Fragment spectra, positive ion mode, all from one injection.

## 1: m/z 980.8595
small peaks (<10%): 177.1635 [C13H21+],111.1167 [C8H15+],175.1480 [C13H19+],159.1166 [C12H15+],173.1322 [C13H17+]
mid-size peaks (10-30%): 97.1012 [C7H13+],123.1168 [C9H15+],149.1324 [C11H17+],91.0543 [C7H7+],105.0699 [C8H9+],119.0855 [C9H11+],133.1011 [C10H13+],655.5662 [C43H75O4+],629.5490 [C41H73O4+],131.0855 [C10H11+],681.5802 [C45H77O4+],147.1167 [C11H15+],145.1010 [C11H13+],137.1324 [C10H17+],265.2522 [C18H33O+],163.1480 [C12H19+],161.1322 [C12H17+]
big peaks (>30%): 95.0856 [C7H11+],121.1011 [C9H13+],109.1012 [C8H13+],93.0699 [C7H9+],135.1167 [C10H15+],107.0855 [C8H11+]
-> Best ion formula, uncertain: C63H114NO6+. tR 71.9 min.

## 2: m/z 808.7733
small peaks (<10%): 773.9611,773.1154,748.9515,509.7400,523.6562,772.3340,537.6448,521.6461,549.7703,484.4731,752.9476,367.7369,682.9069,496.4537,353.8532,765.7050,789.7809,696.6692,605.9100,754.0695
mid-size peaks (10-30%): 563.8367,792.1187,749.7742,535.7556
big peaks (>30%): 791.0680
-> Best ion formula, uncertain: C51H102NO5+. Some main peaks are unassigned, so the spectrum may be mixed. tR 71.9 min.

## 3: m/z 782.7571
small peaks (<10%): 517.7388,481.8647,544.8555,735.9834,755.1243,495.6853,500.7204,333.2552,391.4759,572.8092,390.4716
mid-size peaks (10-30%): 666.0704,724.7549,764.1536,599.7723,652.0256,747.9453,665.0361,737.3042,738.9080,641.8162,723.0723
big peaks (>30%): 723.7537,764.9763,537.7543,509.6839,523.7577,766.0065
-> Best ion formula, uncertain: C49H100NO5+. This scan alone may not settle the call. tR 71.9 min.

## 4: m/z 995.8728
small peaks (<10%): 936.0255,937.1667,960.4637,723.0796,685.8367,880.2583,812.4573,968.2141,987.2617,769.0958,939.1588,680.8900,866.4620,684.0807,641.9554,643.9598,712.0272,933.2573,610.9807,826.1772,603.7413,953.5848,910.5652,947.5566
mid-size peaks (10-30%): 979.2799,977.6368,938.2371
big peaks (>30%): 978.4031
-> Best ion formula, uncertain: C63H115N2O6+. Another ion of the same compound would help confirm this. tR 71.9 min.

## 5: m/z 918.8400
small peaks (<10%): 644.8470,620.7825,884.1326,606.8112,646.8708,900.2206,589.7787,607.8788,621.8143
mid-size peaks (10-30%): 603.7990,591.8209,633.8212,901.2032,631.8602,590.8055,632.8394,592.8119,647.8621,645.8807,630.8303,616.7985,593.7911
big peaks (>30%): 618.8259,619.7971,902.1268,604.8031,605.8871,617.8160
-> Best ion formula, uncertain: C58H110NO6+. What was isolated is the M+2 isotope of that ion. tR 71.9 min.

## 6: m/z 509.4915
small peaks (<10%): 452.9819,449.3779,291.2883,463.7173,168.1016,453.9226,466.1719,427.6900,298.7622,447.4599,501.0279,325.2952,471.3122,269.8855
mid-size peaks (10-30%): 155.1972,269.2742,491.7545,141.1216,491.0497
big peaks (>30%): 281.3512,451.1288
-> Best ion formula, uncertain: C33H65O3+. This scan alone may not settle the call. tR 71.9 min.

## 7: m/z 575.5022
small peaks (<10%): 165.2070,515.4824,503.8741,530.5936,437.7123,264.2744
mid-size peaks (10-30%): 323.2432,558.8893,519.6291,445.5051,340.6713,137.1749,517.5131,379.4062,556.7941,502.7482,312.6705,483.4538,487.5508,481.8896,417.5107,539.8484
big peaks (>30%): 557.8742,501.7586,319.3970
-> Reads as inorganic or metal-containing ion. tR 71.9 min.

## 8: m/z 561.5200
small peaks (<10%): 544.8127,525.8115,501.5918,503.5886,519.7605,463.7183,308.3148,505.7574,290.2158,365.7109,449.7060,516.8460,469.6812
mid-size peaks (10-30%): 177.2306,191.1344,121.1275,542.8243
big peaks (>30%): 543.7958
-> Reads as inorganic or metal-containing ion. tR 72.0 min.

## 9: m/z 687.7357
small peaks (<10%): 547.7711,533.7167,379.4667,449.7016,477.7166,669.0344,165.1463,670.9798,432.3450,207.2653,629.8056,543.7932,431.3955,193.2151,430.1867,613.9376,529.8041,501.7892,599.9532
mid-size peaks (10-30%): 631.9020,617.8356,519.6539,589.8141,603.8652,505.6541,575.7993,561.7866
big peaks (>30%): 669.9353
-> Reads as inorganic or metal-containing ion. tR 72.0 min.

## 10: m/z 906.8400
small peaks (<10%): 121.1009 [C9H13+],577.5172 [C37H69O4+],111.1169 [C8H15+],603.5404,110.1045,149.1328 [C11H17+],631.5684,96.0887,247.2425 [C18H31+],293.2823 [C20H37O+],294.2873,137.1316 [C10H17+],98.1044
mid-size peaks (10-30%): 604.5374,632.5685,109.1011 [C8H13+],97.1012 [C7H13+],265.2524 [C18H33O+],266.2559,135.1167 [C10H15+],123.1167 [C9H15+]
big peaks (>30%): 607.5555,606.5531,605.5437,579.5246,578.5216,633.5723 [C40H75NO4+•],95.0855 [C7H11+]
-> Best ion formula, uncertain: C57H112NO6+. This scan alone may not settle the call. tR 72.0 min.

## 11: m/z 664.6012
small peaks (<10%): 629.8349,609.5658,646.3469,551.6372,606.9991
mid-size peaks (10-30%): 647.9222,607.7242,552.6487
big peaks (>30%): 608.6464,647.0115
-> Reads as inorganic or metal-containing ion. This scan alone may not settle the call. tR 72.1 min.

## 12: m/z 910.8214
small peaks (<10%): 151.1483 [C11H19+],571.5074 [C38H67O3+],96.0883
mid-size peaks (10-30%): 341.3052 [C21H41O3+],123.1168 [C9H15+],289.2529 [C20H33O+],111.1171 [C8H15+],627.5300,605.5465 [C39H73O4+],107.0855 [C8H11+],93.0697 [C7H9+],265.2519 [C18H33O+],578.5154 [C36H68NO4+],604.5345,149.1320 [C11H17+],145.1009 [C11H13+],607.5507,159.1167 [C12H15+],137.1322 [C10H17+],628.5374,119.0858 [C9H11+]
big peaks (>30%): 95.0856 [C7H11+],109.1011 [C8H13+],606.5541,553.4980 [C38H65O2+],97.1013 [C7H13+],135.1167 [C10H15+],121.1011 [C9H13+]
-> Best ion formula, uncertain: C59H108NO5+. tR 72.1 min.

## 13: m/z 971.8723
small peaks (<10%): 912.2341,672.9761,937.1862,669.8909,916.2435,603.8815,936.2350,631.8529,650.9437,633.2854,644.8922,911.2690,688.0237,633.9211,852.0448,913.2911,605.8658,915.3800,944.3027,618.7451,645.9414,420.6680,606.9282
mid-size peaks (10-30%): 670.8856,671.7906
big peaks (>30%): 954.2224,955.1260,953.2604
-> Best ion formula, uncertain: C61H115N2O6+. Another ion of the same compound would help confirm this. Some main peaks are unassigned, so the spectrum may be mixed. tR 72.2 min.

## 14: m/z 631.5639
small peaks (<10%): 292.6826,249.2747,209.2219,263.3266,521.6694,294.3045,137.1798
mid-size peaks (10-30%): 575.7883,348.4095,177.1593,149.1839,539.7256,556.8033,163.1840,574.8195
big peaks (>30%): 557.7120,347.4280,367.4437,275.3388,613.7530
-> The ion is C41H75O4+. This scan alone may not settle the call. tR 72.2 min.

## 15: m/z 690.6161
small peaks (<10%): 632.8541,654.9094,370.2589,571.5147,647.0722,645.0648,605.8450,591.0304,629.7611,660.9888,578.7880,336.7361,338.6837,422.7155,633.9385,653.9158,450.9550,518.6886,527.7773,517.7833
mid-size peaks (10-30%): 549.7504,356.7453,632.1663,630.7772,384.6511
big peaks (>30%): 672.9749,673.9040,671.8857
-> Best ion formula, uncertain: C47H80NO2+. This scan alone may not settle the call. tR 72.3 min.

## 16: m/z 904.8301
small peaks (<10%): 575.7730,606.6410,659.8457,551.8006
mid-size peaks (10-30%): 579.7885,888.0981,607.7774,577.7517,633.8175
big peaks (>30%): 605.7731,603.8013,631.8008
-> Best ion formula, uncertain: C57H110NO6+. tR 72.4 min.

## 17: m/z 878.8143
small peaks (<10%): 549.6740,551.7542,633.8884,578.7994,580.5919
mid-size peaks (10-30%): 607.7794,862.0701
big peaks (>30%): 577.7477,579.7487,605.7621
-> The ion is C55H108NO6+. This scan alone may not settle the call. tR 72.4 min.

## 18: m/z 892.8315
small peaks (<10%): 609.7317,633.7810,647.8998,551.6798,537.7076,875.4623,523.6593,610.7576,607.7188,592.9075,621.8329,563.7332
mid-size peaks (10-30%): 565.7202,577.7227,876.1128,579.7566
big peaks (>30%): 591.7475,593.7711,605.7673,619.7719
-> The ion is C56H110NO6+. This scan alone may not settle the call. tR 72.4 min.

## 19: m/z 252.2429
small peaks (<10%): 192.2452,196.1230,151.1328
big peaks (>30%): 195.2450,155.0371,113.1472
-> The ion is C15H30N3+. This scan alone may not settle the call. Some main peaks are unassigned, so the spectrum may be mixed. tR 72.4 min.

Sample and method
Organism: Homo sapiens
MS platform: LTQ Orbitrap Velos
Study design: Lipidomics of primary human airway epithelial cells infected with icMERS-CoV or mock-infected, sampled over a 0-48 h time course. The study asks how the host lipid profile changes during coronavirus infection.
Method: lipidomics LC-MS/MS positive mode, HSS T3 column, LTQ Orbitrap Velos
Time: 0 h
Material: primary human airway epithelial cells
Treatment: mock infection
Dataset: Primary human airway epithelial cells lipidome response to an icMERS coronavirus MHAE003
